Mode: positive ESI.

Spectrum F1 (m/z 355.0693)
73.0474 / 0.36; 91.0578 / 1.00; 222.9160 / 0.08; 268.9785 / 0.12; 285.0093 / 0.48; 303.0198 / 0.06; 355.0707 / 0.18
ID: Likely siloxane background ion. Retention time: 0.2 min.

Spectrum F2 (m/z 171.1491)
55.0548 / 0.11 C4H7+; 72.0449 / 0.83 C3H6NO+ (loss of C6H13N); 83.0860 / 0.25 C6H11+ (loss of C3H8N2O); 89.0714 / 1.00 C3H9N2O+ (loss of C6H10); 171.1491 / 0.86 precursor
ID: Ion C9H19N2O+, likely [M+H]+ of C9H18N2O; structure open. Retention time: 0.2 min.
Structure candidates for C9H18N2O [M+H]+, most likely first: 3-Cyclohexyl-1,1-dimethylurea, CN(C)C(=O)NC1CCCCC1 0.28 | not listed 0.72

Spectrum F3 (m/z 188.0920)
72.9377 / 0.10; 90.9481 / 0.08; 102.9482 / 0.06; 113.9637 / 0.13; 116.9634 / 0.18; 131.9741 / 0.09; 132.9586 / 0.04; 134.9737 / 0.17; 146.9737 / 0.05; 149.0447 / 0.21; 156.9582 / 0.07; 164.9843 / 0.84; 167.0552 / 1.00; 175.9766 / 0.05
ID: Likely siloxane background ion. A better scan would help confirm this. Retention time: 0.2 min.

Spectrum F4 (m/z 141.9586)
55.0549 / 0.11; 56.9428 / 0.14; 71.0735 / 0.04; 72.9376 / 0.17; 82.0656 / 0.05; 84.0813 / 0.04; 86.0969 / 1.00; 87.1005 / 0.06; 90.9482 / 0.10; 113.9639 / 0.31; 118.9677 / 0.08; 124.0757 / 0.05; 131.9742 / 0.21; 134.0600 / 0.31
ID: Likely inorganic or metal-containing ion. Retention time: 0.2 min.

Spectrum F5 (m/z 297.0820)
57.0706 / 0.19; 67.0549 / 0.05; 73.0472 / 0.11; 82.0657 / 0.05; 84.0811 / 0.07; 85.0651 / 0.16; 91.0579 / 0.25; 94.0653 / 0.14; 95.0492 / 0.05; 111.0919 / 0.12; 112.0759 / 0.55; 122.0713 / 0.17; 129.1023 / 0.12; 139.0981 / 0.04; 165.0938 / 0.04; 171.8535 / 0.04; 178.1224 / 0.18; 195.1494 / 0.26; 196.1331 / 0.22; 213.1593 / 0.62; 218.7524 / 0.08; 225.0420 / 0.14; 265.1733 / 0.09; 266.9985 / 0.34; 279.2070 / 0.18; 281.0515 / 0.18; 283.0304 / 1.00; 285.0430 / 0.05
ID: Fragments with one fitting formula: 122.0713 C6H8N3+, 112.0759 C6H10NO+, 111.0919 C6H11N2+, 95.0492 C6H7O+, 94.0653 C6H8N+, 85.0651 C5H9O+, 84.0811 C5H10N+. No confident formula. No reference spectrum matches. Retention time: 0.4 min.

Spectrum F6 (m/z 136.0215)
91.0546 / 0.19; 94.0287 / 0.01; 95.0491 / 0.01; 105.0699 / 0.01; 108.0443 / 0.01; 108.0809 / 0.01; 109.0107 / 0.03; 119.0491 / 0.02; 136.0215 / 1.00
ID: Ion formula probably C7H6NS+. Retention time: 0.4 min.

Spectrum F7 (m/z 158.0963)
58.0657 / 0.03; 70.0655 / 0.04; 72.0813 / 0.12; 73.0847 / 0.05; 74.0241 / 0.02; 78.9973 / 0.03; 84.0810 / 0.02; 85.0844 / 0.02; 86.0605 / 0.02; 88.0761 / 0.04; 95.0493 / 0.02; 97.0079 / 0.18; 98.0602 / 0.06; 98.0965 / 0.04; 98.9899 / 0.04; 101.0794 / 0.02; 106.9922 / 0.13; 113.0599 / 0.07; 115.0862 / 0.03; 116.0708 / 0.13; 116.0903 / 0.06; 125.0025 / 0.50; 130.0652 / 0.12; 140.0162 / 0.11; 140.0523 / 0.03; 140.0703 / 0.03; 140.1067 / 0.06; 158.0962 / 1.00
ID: Mass differences fit C2H4 to 130.0652. Fragments with one fitting formula: 130.0652 C9H8N+, 70.0655 C4H8N+. Possible markers: 130.0652 (indole methylene). No confident formula. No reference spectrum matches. Retention time: 0.4 min.

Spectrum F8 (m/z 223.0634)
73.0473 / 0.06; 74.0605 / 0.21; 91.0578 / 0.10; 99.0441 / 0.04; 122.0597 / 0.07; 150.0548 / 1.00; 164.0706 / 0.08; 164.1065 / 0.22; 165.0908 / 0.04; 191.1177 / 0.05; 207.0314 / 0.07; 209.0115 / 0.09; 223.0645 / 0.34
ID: Fragments with one fitting formula: 122.0597 C7H8NO+. No confident formula. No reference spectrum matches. Retention time: 0.4 min.

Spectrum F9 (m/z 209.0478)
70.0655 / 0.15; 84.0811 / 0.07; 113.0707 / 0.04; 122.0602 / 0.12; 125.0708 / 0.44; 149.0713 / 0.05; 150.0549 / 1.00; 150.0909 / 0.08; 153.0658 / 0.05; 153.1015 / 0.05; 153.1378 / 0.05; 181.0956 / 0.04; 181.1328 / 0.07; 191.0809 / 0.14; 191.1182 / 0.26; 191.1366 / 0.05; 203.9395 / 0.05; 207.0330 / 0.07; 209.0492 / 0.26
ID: Likely inorganic or metal-containing ion. A better scan would help confirm this. Retention time: 0.6 min.

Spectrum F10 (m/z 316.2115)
62.0606 / 0.09 C2H8NO+; 74.0966 / 0.04 C4H12N+; 81.0704 / 0.09 C6H9+; 84.0809 / 0.06 C5H10N+; 102.0916 / 1.00 C5H12NO+; 115.0387 / 0.07 C5H7O3+; 123.1168 / 0.24 C9H15+; 128.1068 / 0.05 C7H14NO+; 216.1230 / 0.08 C10H18NO4+; 221.0131 / 0.05; 316.2111 / 0.24 precursor
ID: Tentatively COC(=O)CCC(=O)OCCN1C(C)(C)CC(O)CC1(C)C or a related isomer (C16H29NO5, [M+H]+). Retention time: 0.6 min.
Structure candidates for C16H29NO5 [M+H]+, most likely first: COC(=O)CCC(=O)OCCN1C(C)(C)CC(O)CC1(C)C 0.32 | C=C(CC(=O)OC)OOCCN1C(C)(C)CC(O)CC1(C)C 0.06 | COC(=O)CCC(=O)OCCN1C(C)(C)CCC(O)C1(C)C 0.05 | COC(=O)CCC(=O)OC1CC(C)(C)N(CCO)C(C)(C)C1 (in silico) 0.03 | not listed 0.54

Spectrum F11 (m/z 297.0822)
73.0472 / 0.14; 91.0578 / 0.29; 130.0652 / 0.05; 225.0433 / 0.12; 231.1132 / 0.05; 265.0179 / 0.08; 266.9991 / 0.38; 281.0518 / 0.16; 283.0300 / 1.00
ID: Probably not a sample metabolite as such: iron adduct ion, FeC10H25O4S+. Retention time: 1.1 min.

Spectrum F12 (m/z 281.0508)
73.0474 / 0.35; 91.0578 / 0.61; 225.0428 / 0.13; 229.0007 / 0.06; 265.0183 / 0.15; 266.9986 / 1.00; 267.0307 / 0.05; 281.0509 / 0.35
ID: Likely siloxane background ion. Retention time: 1.1 min.

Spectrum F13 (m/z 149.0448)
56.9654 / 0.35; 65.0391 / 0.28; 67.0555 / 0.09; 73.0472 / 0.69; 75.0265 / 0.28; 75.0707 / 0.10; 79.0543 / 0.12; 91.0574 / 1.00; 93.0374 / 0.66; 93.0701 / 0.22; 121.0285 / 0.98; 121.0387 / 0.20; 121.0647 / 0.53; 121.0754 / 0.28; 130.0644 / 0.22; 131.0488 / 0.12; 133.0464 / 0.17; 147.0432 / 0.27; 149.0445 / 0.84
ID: Fragments with one fitting formula: 79.0543 C6H7+. No confident formula. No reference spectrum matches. Retention time: 1.2 min.

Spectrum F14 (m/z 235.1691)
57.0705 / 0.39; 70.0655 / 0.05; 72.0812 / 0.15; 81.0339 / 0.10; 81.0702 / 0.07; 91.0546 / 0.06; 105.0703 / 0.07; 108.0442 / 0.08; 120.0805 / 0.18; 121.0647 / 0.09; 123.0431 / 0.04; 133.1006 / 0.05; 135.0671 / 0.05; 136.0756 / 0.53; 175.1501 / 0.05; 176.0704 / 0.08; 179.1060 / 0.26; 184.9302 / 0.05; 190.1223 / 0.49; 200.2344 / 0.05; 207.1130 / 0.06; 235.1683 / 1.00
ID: Mass differences fit C4H8 to 179.1060. Fragments with one fitting formula: 135.0671 C6H7N4+, 121.0647 C8H9O+, 105.0703 C8H9+, 91.0546 C7H7+, 81.0702 C6H9+, 81.0339 C5H5O+, 72.0812 C4H10N+, 70.0655 C4H8N+. No confident formula. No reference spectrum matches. Retention time: 1.3 min.

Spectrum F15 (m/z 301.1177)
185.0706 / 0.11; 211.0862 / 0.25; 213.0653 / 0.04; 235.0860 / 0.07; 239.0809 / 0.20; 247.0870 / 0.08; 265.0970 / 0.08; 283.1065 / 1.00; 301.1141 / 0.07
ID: Composition C16H17N2O4+; not identified further. Retention time: 1.5 min.

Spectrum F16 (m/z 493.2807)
84.0811 / 0.07 C5H10N+; 91.0546 / 0.03 C7H7+; 98.0968 / 0.17 C6H12N+; 100.0760 / 0.09 C5H10NO+; 112.1124 / 0.14 C7H14N+; 119.0492 / 0.21 C8H7O+; 120.0569 / 0.16 C8H8O+•; 129.1386 / 0.10 C7H17N2+; 146.0353 / 0.03 C7H4N3O+; 155.1177 / 0.37 C8H15N2O+; 212.1765 / 0.06 C11H22N3O+; 214.1911 / 0.10 C11H24N3O+; 229.2026 / 0.17 C11H25N4O+; 251.0700 / 0.23 C16H11O3+; 253.0851 / 0.05; 265.0856 / 0.68 C17H13O3+; 269.0806 / 0.07 C16H13O4+; 322.1431 / 0.10 C20H20NO3+; 419.1990 / 0.05; 450.2383 / 0.08 C26H32N3O4+ (loss of C2H5N); 464.2529 / 0.15; 476.2564 / 0.11; 493.2803 / 1.00 precursor
ID: Tentatively O=C1C2c3cc(ccc3OC2c2ccc(O)cc2)C2CC(O)=NCCCN1CCCCNCCCN2 or a related isomer (C28H36N4O4, [M+H]+). Class: 2-arylbenzofuran flavonoids. Retention time: 1.6 min.
Structure candidates for C28H36N4O4 [M+H]+, most likely first: O=C1C2c3cc(ccc3OC2c2ccc(O)cc2)C2CC(O)=NCCCN1CCCCNCCCN2 0.30 | O=C1CC2NCCCNCCCCN(CCCN1)C(=O)C=Cc1ccc(O)c(c1)Oc1ccc2cc1 0.12 | O=C1CC2NCCCNCCCCN(CCCN1)C(=O)C1c3c(cccc32)OC1c1ccc(O)cc1 0.11 | O=C1CC2NCCCCNCCCN(CCCN1)C(=O)C1c3cc2ccc3OC1c1ccc(O)cc1 0.06 | not listed 0.41

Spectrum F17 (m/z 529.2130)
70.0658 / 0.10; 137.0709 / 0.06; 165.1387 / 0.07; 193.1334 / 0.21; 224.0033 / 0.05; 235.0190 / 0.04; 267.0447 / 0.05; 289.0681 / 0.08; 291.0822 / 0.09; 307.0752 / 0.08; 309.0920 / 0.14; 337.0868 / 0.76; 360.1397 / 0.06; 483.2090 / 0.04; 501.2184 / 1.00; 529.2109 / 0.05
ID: Mass differences fit CO to 501.2184. Fragments with one fitting formula: 165.1387 C10H17N2+, 137.0709 C7H9N2O+. No confident formula. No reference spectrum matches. Retention time: 1.6 min.

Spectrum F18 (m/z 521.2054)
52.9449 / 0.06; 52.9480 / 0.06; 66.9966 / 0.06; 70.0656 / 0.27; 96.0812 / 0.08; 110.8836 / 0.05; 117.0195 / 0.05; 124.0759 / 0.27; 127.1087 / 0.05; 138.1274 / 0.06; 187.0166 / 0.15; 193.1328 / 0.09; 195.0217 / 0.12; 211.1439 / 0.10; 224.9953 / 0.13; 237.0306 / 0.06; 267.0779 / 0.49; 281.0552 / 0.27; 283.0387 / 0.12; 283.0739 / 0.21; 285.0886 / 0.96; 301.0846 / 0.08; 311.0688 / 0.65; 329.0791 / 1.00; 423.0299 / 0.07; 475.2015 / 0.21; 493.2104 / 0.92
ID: Mass differences fit CO to 493.2104, CH2O2 to 475.2015. Fragments with one fitting formula: 138.1274 C9H16N+, 124.0759 C7H10NO+, 96.0812 C6H10N+, 70.0656 C4H8N+. Possible markers: 70.0656 (proline immonium). No confident formula. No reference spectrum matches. Retention time: 1.7 min.

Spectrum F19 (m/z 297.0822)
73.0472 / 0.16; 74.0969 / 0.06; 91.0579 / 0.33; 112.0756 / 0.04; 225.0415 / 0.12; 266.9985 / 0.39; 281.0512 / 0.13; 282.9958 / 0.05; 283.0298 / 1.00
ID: Probably not a sample metabolite as such: iron adduct ion, FeC10H25O4S+. Retention time: 1.8 min.

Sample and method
Organism: Streptomyces sp.
MS platform: Q Exactive HF
Data set: Tuebingen Natural Product discover Class
MassIVE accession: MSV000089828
